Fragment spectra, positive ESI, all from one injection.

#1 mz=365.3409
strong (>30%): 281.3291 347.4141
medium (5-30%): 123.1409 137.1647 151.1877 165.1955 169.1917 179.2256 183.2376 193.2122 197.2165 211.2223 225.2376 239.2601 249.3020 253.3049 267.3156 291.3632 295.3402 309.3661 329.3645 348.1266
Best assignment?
Ion formula C24H45O2+; adduct and structure open. A better scan would help confirm this. Some main peaks are unassigned, so the spectrum may be mixed. RT 2226 s.

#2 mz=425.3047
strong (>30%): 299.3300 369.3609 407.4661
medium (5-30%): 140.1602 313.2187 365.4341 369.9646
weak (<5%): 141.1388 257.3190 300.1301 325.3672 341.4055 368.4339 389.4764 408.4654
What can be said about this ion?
Ion formula C28H41O3+; adduct and structure open. A better scan would help confirm this. Some main peaks are unassigned, so the spectrum may be mixed. RT 2233 s.

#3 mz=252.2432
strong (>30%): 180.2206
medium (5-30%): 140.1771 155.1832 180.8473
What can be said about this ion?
Ion formula C15H30N3+; adduct and structure open. A better scan would help confirm this. Some main peaks are unassigned, so the spectrum may be mixed. RT 2218 s.

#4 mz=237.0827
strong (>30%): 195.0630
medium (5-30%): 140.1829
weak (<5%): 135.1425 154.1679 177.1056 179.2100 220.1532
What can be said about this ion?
Probably not a sample metabolite as such: calcium adduct ion, CaC8H21O3S+. A better scan would help confirm this. RT 2233 s.

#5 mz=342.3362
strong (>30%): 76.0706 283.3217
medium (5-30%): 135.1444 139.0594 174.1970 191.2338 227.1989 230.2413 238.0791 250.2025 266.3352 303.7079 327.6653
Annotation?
Best ion formula, uncertain: C21H44NO2+. Some main peaks are unassigned, so the spectrum may be mixed. RT 2223 s.

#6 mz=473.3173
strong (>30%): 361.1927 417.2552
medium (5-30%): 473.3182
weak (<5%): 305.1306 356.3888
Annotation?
Ion C29H46O3P+, likely [M+H]+ of C29H45O3P; structure open. RT 2227 s.
Assigned peaks: 361.1927 = C21H30O3P+; 417.2552 = C25H38O3P+; 473.3182 = C29H46O3P+ precursor
Structure candidates for C29H45O3P [M+H]+, most likely first: CC(C)(C)c1ccc(OP(C)(=O)Oc2ccc(C(C)(C)C)cc2C(C)(C)C)c(C(C)(C)C)c1: 0.30; bis(2,4-ditert-butylphenyl) methyl phosphite, COP(Oc1ccc(C(C)(C)C)cc1C(C)(C)C)Oc1ccc(C(C)(C)C)cc1C(C)(C)C: 0.11; Cc1cc(C(C)(C)C)c(OP(O)Oc2ccc(C(C)(C)C)cc2C(C)(C)C)c(C(C)(C)C)c1: 0.04; Cc1cc(C(C)(C)C)cc(C(C)(C)C)c1OP(O)Oc1ccc(C(C)(C)C)cc1C(C)(C)C: 0.03; other: 0.52

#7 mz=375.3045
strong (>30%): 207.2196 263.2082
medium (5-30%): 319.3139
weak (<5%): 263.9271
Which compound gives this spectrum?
Best ion formula, uncertain: C28H39+. A better scan would help confirm this. Some main peaks are unassigned, so the spectrum may be mixed. RT 2236 s.

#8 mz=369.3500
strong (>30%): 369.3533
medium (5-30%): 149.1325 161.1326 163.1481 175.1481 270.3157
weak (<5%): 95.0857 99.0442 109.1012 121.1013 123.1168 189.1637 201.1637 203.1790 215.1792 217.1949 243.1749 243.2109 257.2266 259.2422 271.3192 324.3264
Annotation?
Best ion formula, uncertain: C27H45+. This ion alone may not settle the call. RT 2218 s.
Assigned peaks: 95.0857 = C7H11+; 109.1012 = C8H13+; 121.1013 = C9H13+; 123.1168 = C9H15+; 149.1325 = C11H17+; 161.1326 = C12H17+; 163.1481 = C12H19+; 175.1481 = C13H19+; 189.1637 = C14H21+; 201.1637 = C15H21+; 203.1790 = C15H23+; 215.1792 = C16H23+; 217.1949 = C16H25+; 243.2109 = C18H27+; 257.2266 = C19H29+; 259.2422 = C19H31+; 369.3533 = C27H45+ precursor

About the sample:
Source: Homo sapiens
Mass spectrometer: LTQ Orbitrap Velos
Sample metadata: treatment: icMERS-CoV infection; method: lipidomics LC-MS/MS positive mode, HSS T3 column, LTQ Orbitrap Velos; time: 12 h; material: primary human airway epithelial cells
Data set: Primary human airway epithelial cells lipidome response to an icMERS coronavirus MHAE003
